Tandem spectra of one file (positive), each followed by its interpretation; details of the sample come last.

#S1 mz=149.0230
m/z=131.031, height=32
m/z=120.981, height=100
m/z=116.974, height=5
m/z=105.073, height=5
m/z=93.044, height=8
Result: Tentative composition C8H5O3+. A better scan would help confirm this. Some main peaks are unassigned, so the spectrum may be mixed. RT 7.1 min.

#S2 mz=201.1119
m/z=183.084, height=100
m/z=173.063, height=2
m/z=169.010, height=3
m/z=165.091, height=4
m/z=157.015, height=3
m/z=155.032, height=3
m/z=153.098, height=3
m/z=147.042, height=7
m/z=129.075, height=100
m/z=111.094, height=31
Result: Tentative composition C10H17O4+. A better scan would help confirm this. Some main peaks are unassigned, so the spectrum may be mixed. RT 7.1 min.

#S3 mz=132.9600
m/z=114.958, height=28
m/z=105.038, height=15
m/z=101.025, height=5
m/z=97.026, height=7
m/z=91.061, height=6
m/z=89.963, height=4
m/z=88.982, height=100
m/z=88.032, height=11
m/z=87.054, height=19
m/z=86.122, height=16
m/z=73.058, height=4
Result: Likely inorganic or metal-containing ion. A better scan would help confirm this. RT 7.1 min.

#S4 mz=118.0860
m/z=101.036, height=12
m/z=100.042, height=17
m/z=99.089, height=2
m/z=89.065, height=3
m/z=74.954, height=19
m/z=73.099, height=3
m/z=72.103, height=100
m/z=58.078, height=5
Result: Tentative composition C5H12NO2+. A better scan would help confirm this. Some main peaks are unassigned, so the spectrum may be mixed. RT 7.1 min.

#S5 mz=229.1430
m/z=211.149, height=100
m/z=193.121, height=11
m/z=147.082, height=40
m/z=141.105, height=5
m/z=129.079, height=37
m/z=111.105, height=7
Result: Tentative composition C12H21O4+. A better scan would help confirm this. Some main peaks are unassigned, so the spectrum may be mixed. RT 7.2 min.

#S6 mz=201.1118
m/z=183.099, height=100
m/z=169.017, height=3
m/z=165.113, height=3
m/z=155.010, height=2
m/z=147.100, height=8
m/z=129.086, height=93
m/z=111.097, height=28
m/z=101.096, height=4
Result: Tentative composition C10H17O4+. A better scan would help confirm this. Some main peaks are unassigned, so the spectrum may be mixed. RT 7.2 min.

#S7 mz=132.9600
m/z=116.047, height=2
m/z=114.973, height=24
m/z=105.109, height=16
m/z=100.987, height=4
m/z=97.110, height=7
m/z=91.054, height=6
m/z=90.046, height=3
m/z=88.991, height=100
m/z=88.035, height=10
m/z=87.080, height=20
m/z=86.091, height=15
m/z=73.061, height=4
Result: Likely inorganic or metal-containing ion. A better scan would help confirm this. RT 7.2 min.

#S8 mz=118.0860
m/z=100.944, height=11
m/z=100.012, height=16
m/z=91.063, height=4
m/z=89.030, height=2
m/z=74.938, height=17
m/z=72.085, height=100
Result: Tentative composition C5H12NO2+. Some main peaks are unassigned, so the spectrum may be mixed. RT 7.2 min.

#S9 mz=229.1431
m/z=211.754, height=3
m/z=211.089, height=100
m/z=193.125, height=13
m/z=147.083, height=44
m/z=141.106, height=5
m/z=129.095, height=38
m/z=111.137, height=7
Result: Tentative composition C12H21O4+. A better scan would help confirm this. Some main peaks are unassigned, so the spectrum may be mixed. RT 7.2 min.

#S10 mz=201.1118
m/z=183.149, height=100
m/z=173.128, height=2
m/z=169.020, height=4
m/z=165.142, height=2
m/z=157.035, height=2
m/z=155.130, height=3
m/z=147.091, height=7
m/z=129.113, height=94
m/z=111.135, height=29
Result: Tentative composition C10H17O4+. A better scan would help confirm this. Some main peaks are unassigned, so the spectrum may be mixed. RT 7.2 min.

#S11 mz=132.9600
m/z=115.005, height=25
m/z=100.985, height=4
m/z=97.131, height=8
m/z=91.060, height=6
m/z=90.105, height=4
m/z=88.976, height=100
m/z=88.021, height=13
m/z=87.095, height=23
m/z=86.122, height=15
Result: Likely inorganic or metal-containing ion. A better scan would help confirm this. RT 7.2 min.

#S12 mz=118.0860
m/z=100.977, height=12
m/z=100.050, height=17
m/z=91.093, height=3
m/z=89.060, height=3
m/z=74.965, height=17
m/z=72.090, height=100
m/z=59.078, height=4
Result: Tentative composition C5H12NO2+. Some main peaks are unassigned, so the spectrum may be mixed. RT 7.2 min.

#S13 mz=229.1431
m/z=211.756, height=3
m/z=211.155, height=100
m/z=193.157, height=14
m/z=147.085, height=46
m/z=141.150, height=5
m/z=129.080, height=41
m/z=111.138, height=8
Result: Composition C12H21O4+; not identified further. A better scan would help confirm this. Some main peaks are unassigned, so the spectrum may be mixed. RT 7.2 min.

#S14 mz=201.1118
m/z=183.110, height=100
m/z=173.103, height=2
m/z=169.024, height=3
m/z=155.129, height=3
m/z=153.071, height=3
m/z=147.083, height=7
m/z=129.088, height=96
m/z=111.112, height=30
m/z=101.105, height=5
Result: Tentative composition C10H17O4+. A better scan would help confirm this. Some main peaks are unassigned, so the spectrum may be mixed. RT 7.2 min.

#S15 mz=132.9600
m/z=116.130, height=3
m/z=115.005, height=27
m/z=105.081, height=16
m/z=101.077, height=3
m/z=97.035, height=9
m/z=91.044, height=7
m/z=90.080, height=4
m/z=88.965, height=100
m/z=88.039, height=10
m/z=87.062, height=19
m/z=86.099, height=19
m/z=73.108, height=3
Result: Likely inorganic or metal-containing ion. A better scan would help confirm this. RT 7.2 min.

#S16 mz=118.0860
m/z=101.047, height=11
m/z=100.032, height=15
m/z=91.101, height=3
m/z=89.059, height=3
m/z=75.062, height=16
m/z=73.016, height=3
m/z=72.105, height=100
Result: Tentative composition C5H12NO2+. Some main peaks are unassigned, so the spectrum may be mixed. RT 7.2 min.

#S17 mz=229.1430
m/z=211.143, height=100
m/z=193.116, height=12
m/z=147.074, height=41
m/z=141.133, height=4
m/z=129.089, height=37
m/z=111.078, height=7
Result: Tentative composition C12H21O4+. A better scan would help confirm this. Some main peaks are unassigned, so the spectrum may be mixed. RT 7.2 min.

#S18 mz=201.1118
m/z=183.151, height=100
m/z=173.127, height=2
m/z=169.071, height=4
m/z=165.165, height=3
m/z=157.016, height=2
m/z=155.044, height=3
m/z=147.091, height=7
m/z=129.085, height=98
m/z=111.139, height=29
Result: Tentative composition C10H17O4+. A better scan would help confirm this. Some main peaks are unassigned, so the spectrum may be mixed. RT 7.2 min.

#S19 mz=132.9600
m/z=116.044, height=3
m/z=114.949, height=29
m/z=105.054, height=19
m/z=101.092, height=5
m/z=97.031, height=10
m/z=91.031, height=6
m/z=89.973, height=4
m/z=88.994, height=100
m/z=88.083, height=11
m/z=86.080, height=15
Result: Likely inorganic or metal-containing ion. A better scan would help confirm this. RT 7.2 min.

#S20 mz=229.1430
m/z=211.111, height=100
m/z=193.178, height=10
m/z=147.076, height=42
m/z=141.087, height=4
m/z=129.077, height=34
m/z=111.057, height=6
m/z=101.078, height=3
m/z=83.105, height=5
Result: Tentative composition C12H21O4+. A better scan would help confirm this. Some main peaks are unassigned, so the spectrum may be mixed. RT 7.2 min.

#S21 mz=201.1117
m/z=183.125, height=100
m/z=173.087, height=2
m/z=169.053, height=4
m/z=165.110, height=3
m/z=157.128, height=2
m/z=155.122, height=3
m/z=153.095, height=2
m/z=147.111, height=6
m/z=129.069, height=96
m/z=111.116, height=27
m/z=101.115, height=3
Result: Tentative composition C10H17O4+. A better scan would help confirm this. RT 7.2 min.
Peaks:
m/z 111.116 C8H15+
m/z 129.069 C10H9+

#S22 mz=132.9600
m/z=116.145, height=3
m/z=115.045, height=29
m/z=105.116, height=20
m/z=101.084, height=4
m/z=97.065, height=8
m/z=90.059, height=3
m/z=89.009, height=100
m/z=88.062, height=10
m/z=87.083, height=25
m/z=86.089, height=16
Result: Likely inorganic or metal-containing ion. A better scan would help confirm this. RT 7.2 min.

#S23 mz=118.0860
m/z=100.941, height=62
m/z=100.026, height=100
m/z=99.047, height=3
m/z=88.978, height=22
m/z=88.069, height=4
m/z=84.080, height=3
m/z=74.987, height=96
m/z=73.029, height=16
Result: Tentative composition C5H12NO2+. A better scan would help confirm this. Some main peaks are unassigned, so the spectrum may be mixed. RT 7.2 min.

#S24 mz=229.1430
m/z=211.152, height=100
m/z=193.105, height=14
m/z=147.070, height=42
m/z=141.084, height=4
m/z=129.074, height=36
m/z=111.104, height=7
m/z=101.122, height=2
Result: Composition C12H21O4+; not identified further. A better scan would help confirm this. Some main peaks are unassigned, so the spectrum may be mixed. RT 7.2 min.

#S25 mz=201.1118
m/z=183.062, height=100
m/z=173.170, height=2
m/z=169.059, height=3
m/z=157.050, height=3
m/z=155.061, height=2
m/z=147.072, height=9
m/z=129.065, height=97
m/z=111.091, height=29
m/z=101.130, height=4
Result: Tentative composition C10H17O4+. A better scan would help confirm this. Some main peaks are unassigned, so the spectrum may be mixed. RT 7.3 min.

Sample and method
Species: Homo sapiens
Mass spectrometer: LTQ Orbitrap Velos (Thermo Scientific)
Preparation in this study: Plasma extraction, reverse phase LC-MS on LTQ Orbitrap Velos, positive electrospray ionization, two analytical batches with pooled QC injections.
Sample: material: maternal plasma
Dataset: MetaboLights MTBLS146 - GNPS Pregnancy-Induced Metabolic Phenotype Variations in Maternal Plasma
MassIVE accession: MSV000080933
